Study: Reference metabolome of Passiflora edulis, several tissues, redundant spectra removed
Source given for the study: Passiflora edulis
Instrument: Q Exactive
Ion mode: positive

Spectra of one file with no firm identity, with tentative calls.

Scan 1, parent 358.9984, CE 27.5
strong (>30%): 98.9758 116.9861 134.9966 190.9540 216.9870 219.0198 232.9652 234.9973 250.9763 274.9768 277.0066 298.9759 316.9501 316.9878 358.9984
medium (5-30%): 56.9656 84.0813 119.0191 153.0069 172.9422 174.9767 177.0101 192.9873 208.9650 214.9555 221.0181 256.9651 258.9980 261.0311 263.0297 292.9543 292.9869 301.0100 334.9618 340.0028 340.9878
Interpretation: Reads as inorganic or metal-containing ion.

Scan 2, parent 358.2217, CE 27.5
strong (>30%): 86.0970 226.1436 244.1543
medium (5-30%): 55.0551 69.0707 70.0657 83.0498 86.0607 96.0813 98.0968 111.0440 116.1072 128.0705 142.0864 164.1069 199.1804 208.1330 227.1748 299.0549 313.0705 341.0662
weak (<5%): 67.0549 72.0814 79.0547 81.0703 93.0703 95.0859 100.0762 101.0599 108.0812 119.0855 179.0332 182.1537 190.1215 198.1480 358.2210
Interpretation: Ion C18H32NO6+, likely [M+H]+ of C18H31NO6; structure open.
Annotated peaks: m/z 55.0551 C4H7+; m/z 69.0707 C5H9+; m/z 70.0657 C4H8N+; m/z 81.0703 C6H9+; m/z 83.0498 C5H7O+; m/z 86.0607 C4H8NO+; m/z 86.0970 C5H12N+; m/z 93.0703 C7H9+; m/z 96.0813 C6H10N+; m/z 98.0968 C6H12N+; m/z 101.0599 C5H9O2+; m/z 111.0440 C6H7O2+; m/z 116.1072 C6H14NO+; m/z 128.0705 C6H10NO2+; m/z 142.0864 C7H12NO2+; m/z 164.1069 C10H14NO+; m/z 182.1537 C11H20NO+; m/z 208.1330 C12H18NO2+; m/z 226.1436 C12H20NO3+; m/z 244.1543 C12H22NO4+; m/z 358.2210 precursor

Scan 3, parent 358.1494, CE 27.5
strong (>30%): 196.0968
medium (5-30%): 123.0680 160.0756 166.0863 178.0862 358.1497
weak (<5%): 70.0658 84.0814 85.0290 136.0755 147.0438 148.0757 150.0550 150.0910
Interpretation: Ion C16H24NO8+, likely [M+H]+ of C16H23NO8; structure open.
Annotated peaks: m/z 123.0680 C7H9NO+•; m/z 150.0550 C8H8NO2+; m/z 160.0756 C10H10NO+; m/z 166.0863 C9H12NO2+; m/z 178.0862 C10H12NO2+; m/z 196.0968 C10H14NO3+; m/z 358.1497 precursor

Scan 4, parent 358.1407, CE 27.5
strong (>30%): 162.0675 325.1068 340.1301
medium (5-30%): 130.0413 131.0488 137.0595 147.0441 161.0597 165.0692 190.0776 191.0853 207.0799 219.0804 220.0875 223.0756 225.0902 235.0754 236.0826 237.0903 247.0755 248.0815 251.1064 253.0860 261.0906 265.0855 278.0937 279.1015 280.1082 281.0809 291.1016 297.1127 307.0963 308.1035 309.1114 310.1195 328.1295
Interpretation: Likely calcium adduct ion: CaC14H26N2O6+.

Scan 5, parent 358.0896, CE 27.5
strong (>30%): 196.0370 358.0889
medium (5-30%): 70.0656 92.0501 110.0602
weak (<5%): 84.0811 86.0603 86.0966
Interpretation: Precursor loses C6H10O5 to 196.0370. Low-mass fragments fit 110.0602 C6H8NO+, 92.0501 C6H6N+, 70.0656 C4H8N+.

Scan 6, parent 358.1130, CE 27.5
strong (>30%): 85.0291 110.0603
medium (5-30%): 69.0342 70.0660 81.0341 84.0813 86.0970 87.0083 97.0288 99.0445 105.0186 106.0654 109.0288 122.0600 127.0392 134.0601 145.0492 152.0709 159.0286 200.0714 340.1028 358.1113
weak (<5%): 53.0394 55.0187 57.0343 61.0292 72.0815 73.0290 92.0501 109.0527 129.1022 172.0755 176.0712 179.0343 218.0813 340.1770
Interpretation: Tentatively Nc1ccc(OC2OC(COC(=O)CC(=O)O)C(O)C(O)C2O)cc1 or a related isomer (C15H19NO9, [M+H]+). Likely class: Organooxygen compounds.
Annotated peaks: m/z 53.0394 C4H5+; m/z 69.0342 C4H5O+; m/z 70.0660 C4H8N+; m/z 73.0290 C3H5O2+; m/z 81.0341 C5H5O+; m/z 84.0813 C5H10N+; m/z 85.0291 C4H5O2+; m/z 86.0970 C5H12N+; m/z 87.0083 C3H3O3+; m/z 97.0288 C5H5O2+; m/z 99.0445 C5H7O2+; m/z 105.0186 C3H5O4+; m/z 106.0654 C7H8N+; m/z 109.0288 C6H5O2+; m/z 110.0603 C6H8NO+; m/z 122.0600 C7H8NO+; m/z 127.0392 C6H7O3+; m/z 134.0601 C8H8NO+; m/z 145.0492 C6H9O4+; m/z 152.0709 C8H10NO2+; m/z 159.0286 C6H7O5+; m/z 172.0755 C11H10NO+; m/z 176.0712 C10H10NO2+; m/z 200.0714 C12H10NO2+; m/z 218.0813 C12H12NO3+; m/z 340.1028 C15H18NO8+ loss of H2O; m/z 358.1113 precursor
Possible structures for C15H19NO9 [M+H]+ (probability): Nc1ccc(OC2OC(COC(=O)CC(=O)O)C(O)C(O)C2O)cc1: 58%; none of these: 42%

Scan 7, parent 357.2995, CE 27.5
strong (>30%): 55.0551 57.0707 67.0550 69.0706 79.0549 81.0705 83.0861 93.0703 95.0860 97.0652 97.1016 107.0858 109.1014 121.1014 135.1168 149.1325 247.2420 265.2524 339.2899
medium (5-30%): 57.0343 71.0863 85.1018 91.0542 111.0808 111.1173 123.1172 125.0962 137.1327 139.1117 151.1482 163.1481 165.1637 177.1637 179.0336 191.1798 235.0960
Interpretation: Tentatively the lipid MG 18:1 (C21H40O4, [M+H]+).
Annotated peaks: m/z 55.0551 C4H7+; m/z 57.0343 C3H5O+; m/z 57.0707 C4H9+; m/z 67.0550 C5H7+; m/z 69.0706 C5H9+; m/z 71.0863 C5H11+; m/z 79.0549 C6H7+; m/z 81.0705 C6H9+; m/z 83.0861 C6H11+; m/z 85.1018 C6H13+; m/z 91.0542 C7H7+; m/z 93.0703 C7H9+; m/z 95.0860 C7H11+; m/z 97.0652 C6H9O+; m/z 97.1016 C7H13+; m/z 107.0858 C8H11+; m/z 109.1014 C8H13+; m/z 111.0808 C7H11O+; m/z 111.1173 C8H15+; m/z 121.1014 C9H13+; m/z 123.1172 C9H15+; m/z 125.0962 C8H13O+; m/z 135.1168 C10H15+; m/z 137.1327 C10H17+; m/z 139.1117 C9H15O+; m/z 149.1325 C11H17+; m/z 151.1482 C11H19+; m/z 163.1481 C12H19+; m/z 165.1637 C12H21+; m/z 177.1637 C13H21+; m/z 191.1798 C14H23+; m/z 247.2420 C18H31+; m/z 265.2524 C18H33O+ loss of C3H8O3; m/z 339.2899 C21H39O3+ loss of H2O

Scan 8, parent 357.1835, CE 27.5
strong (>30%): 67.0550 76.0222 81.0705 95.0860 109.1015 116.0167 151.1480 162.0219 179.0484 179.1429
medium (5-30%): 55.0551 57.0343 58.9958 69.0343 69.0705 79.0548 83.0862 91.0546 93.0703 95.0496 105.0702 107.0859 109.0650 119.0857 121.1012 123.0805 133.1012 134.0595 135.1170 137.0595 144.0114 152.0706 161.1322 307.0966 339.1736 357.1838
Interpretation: Ion C17H29N2O4S+, likely [M+H]+ of C17H28N2O4S; structure open. Likely class: Carboxylic acids and derivatives.
Annotated peaks: m/z 55.0551 C4H7+; m/z 57.0343 C3H5O+; m/z 58.9958 C2H3S+; m/z 67.0550 C5H7+; m/z 69.0343 C4H5O+; m/z 69.0705 C5H9+; m/z 76.0222 C2H6NS+; m/z 79.0548 C6H7+; m/z 81.0705 C6H9+; m/z 83.0862 C6H11+; m/z 91.0546 C7H7+; m/z 93.0703 C7H9+; m/z 95.0496 C6H7O+; m/z 95.0860 C7H11+; m/z 105.0702 C8H9+; m/z 107.0859 C8H11+; m/z 109.0650 C7H9O+; m/z 109.1015 C8H13+; m/z 116.0167 C4H6NOS+; m/z 119.0857 C9H11+; m/z 121.1012 C9H13+; m/z 123.0805 C8H11O+; m/z 133.1012 C10H13+; m/z 134.0595 C8H8NO+; m/z 135.1170 C10H15+; m/z 137.0595 C8H9O2+; m/z 144.0114 C5H6NO2S+; m/z 151.1480 C11H19+; m/z 152.0706 C8H10NO2+; m/z 161.1322 C12H17+; m/z 162.0219 C5H8NO3S+; m/z 179.0484 C5H11N2O3S+; m/z 179.1429 C12H19O+; m/z 339.1736 C17H27N2O3S+ loss of H2O; m/z 357.1838 precursor

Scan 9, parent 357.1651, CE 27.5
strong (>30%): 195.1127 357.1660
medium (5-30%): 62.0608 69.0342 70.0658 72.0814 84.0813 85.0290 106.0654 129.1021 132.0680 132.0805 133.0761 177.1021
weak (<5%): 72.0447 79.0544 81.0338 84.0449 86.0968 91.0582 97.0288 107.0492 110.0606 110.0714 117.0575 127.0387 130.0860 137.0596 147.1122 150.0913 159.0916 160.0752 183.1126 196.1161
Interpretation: Precursor loses C6H10O5 to 195.1127, C6H12O6 to 177.1021. Low-mass fragments fit 133.0761 C8H9N2+, 129.1021 C6H13N2O+, 106.0654 C7H8N+, 85.0290 C4H5O2+, 84.0813 C5H10N+. Often a marker: 84.0813 (lysine or pipecolate immonium); isomers are possible. Ranked ion formulas (unconfirmed): C16H25N2O7+, score 0.40.

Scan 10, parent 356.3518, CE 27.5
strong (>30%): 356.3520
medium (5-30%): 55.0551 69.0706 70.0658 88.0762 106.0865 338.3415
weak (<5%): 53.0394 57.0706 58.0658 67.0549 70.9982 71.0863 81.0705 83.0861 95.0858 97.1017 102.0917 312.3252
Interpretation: Likely n-oleyldiethanolamine, CCCCCCCCC=CCCCCCCCCN(CCO)CCO or a close isomer (C22H45NO2, [M+H]+).
Annotated peaks: m/z 55.0551 C4H7+; m/z 57.0706 C4H9+; m/z 58.0658 C3H8N+; m/z 69.0706 C5H9+; m/z 70.0658 C4H8N+; m/z 81.0705 C6H9+; m/z 83.0861 C6H11+; m/z 88.0762 C4H10NO+; m/z 97.1017 C7H13+; m/z 102.0917 C5H12NO+; m/z 106.0865 C4H12NO2+; m/z 338.3415 C22H44NO+ loss of H2O; m/z 356.3520 precursor
Possible structures for C22H45NO2 [M+H]+ (probability): n-oleyldiethanolamine, CCCCCCCCC=CCCCCCCCCN(CCO)CCO: 72%; none of these: 28%

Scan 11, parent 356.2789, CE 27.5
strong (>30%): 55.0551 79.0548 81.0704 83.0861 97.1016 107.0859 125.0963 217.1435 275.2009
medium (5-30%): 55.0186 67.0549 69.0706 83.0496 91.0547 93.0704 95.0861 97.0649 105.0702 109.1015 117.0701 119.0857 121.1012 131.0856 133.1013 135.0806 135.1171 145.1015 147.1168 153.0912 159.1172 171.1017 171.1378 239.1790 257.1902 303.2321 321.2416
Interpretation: Ion C20H38NO4+, likely [M+NH4]+ of C20H34O4; structure open.
Annotated peaks: m/z 55.0186 C3H3O+; m/z 55.0551 C4H7+; m/z 67.0549 C5H7+; m/z 69.0706 C5H9+; m/z 79.0548 C6H7+; m/z 81.0704 C6H9+; m/z 83.0496 C5H7O+; m/z 83.0861 C6H11+; m/z 91.0547 C7H7+; m/z 93.0704 C7H9+; m/z 95.0861 C7H11+; m/z 97.0649 C6H9O+; m/z 97.1016 C7H13+; m/z 105.0702 C8H9+; m/z 107.0859 C8H11+; m/z 109.1015 C8H13+; m/z 117.0701 C9H9+; m/z 119.0857 C9H11+; m/z 121.1012 C9H13+; m/z 125.0963 C8H13O+; m/z 131.0856 C10H11+; m/z 133.1013 C10H13+; m/z 135.0806 C9H11O+; m/z 135.1171 C10H15+; m/z 145.1015 C11H13+; m/z 147.1168 C11H15+; m/z 153.0912 C9H13O2+; m/z 159.1172 C12H15+; m/z 171.1017 C9H15O3+; m/z 171.1378 C10H19O2+; m/z 217.1435 C11H21O4+; m/z 239.1790 C18H23+; m/z 257.1902 C18H25O+ loss of C2H13NO3; m/z 275.2009 C18H27O2+ loss of C2H11NO2; m/z 303.2321 C20H31O2+ loss of 2 H2O + NH3

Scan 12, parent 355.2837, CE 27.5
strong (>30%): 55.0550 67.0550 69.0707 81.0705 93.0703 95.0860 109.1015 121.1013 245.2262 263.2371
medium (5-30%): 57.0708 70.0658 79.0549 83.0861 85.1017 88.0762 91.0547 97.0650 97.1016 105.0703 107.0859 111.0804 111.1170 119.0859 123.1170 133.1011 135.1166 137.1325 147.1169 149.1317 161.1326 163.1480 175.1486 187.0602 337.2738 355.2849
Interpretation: Precursor loses H2O to 337.2738. Low-mass fragments fit 163.1480 C12H19+, 147.1169 C11H15+, 137.1325 C10H17+, 133.1011 C10H13+, 123.1170 C9H15+, 121.1013 C9H13+, 119.0859 C9H11+, 111.1170 C8H15+, 111.0804 C7H11O+, 109.1015 C8H13+, 107.0859 C8H11+, 105.0703 C8H9+, 97.1016 C7H13+, 97.0650 C6H9O+, 95.0860 C7H11+, 93.0703 C7H9+, 91.0547 C7H7+, 88.0762 C4H10NO+, 85.1017 C6H13+, 83.0861 C6H11+, 81.0705 C6H9+.

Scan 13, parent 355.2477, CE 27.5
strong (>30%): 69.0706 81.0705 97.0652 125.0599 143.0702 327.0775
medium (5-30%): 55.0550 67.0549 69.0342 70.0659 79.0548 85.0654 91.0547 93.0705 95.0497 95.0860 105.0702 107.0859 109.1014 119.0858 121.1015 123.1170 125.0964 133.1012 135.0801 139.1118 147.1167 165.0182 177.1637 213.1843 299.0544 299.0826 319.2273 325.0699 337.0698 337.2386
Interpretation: Precursor loses H2O to 337.2386, 2 H2O to 319.2273. Low-mass fragments fit 147.1167 C11H15+, 143.0702 C7H11O3+, 139.1118 C9H15O+, 133.1012 C10H13+, 125.0964 C8H13O+, 125.0599 C7H9O2+, 123.1170 C9H15+, 121.1015 C9H13+, 119.0858 C9H11+, 109.1014 C8H13+, 107.0859 C8H11+, 105.0702 C8H9+, 97.0652 C6H9O+, 95.0860 C7H11+, 95.0497 C6H7O+, 93.0705 C7H9+, 91.0547 C7H7+, 85.0654 C5H9O+, 81.0705 C6H9+, 79.0548 C6H7+.

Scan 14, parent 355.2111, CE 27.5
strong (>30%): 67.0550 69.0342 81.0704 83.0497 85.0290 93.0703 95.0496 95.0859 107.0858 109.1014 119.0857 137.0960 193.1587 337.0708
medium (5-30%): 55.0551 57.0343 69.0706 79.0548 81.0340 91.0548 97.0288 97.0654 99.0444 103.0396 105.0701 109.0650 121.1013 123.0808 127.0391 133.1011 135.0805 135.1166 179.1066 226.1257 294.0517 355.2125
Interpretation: Precursor loses C6H10O5 to 193.1587. Low-mass fragments fit 137.0960 C9H13O+, 135.1166 C10H15+, 135.0805 C9H11O+, 133.1011 C10H13+, 127.0391 C6H7O3+, 123.0808 C8H11O+, 121.1013 C9H13+, 119.0857 C9H11+, 109.1014 C8H13+, 109.0650 C7H9O+, 107.0858 C8H11+, 105.0701 C8H9+, 103.0396 C4H7O3+, 99.0444 C5H7O2+, 97.0654 C6H9O+, 97.0288 C5H5O2+, 95.0859 C7H11+, 95.0496 C6H7O+, 93.0703 C7H9+, 91.0548 C7H7+, 85.0290 C4H5O2+, 83.0497 C5H7O+, 81.0704 C6H9+, 81.0340 C5H5O+, 79.0548 C6H7+. Often a marker: 91.0548 (benzyl or tropylium); isomers are possible.

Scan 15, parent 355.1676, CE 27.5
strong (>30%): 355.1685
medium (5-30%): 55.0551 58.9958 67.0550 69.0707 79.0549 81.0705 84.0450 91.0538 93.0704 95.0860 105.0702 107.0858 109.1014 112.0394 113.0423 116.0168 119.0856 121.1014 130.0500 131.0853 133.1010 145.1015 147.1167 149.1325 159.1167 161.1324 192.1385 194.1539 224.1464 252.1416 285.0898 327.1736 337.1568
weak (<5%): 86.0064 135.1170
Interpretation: Precursor loses CO to 327.1736. Low-mass fragments fit 161.1324 C12H17+, 159.1167 C12H15+, 149.1325 C11H17+, 147.1167 C11H15+, 145.1015 C11H13+, 135.1170 C10H15+, 133.1010 C10H13+, 131.0853 C10H11+, 130.0500 C5H8NO3+, 121.1014 C9H13+, 119.0856 C9H11+, 112.0394 C5H6NO2+, 109.1014 C8H13+, 107.0858 C8H11+, 105.0702 C8H9+, 95.0860 C7H11+, 93.0704 C7H9+, 84.0450 C4H6NO+, 81.0705 C6H9+. Often a marker: 84.0450 (glutamate or glutamine fragment); isomers are possible. Ranked ion formulas (unconfirmed): C17H27N2O4S+, score 0.11.

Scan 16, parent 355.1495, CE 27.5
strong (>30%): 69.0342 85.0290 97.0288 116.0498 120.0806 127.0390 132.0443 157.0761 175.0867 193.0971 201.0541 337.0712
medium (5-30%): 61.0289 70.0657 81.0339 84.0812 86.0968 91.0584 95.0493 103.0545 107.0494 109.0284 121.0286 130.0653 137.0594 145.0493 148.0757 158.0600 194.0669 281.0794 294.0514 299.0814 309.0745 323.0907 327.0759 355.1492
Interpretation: Ion formula probably C16H23N2O7+.
Annotated peaks: m/z 61.0289 C2H5O2+; m/z 69.0342 C4H5O+; m/z 70.0657 C4H8N+; m/z 81.0339 C5H5O+; m/z 84.0812 C5H10N+; m/z 85.0290 C4H5O2+; m/z 86.0968 C5H12N+; m/z 95.0493 C6H7O+; m/z 97.0288 C5H5O2+; m/z 103.0545 C8H7+; m/z 107.0494 C7H7O+; m/z 109.0284 C6H5O2+; m/z 116.0498 C8H6N+; m/z 120.0806 C8H10N+; m/z 121.0286 C7H5O2+; m/z 127.0390 C6H7O3+; m/z 130.0653 C9H8N+; m/z 132.0443 C8H6NO+; m/z 137.0594 C8H9O2+; m/z 145.0493 C6H9O4+; m/z 148.0757 C9H10NO+; m/z 157.0761 C10H9N2+; m/z 158.0600 C10H8NO+; m/z 175.0867 C10H11N2O+; m/z 193.0971 C10H13N2O2+; m/z 194.0669 C6H12NO6+; m/z 355.1492 precursor
